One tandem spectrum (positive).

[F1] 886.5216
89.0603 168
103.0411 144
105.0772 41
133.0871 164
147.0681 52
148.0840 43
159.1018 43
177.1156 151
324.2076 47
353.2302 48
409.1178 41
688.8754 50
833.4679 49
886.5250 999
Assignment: By mass alone: 159.1018 C8H15O3+, 89.0603 C4H9O2+. Often a marker: 89.0603 (polyethylene glycol unit); isomers are possible. Retention 198 s.

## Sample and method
Sample origin: Homo sapiens
Instrument: maXis
Preparation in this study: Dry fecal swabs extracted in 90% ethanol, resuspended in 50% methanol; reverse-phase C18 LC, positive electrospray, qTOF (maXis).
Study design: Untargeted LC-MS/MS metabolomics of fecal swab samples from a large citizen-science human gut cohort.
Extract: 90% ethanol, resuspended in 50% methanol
Clinical group: unhealthy (not otherwise specified)
Material: feces
Dataset: AmericanGut3K dataset
Repository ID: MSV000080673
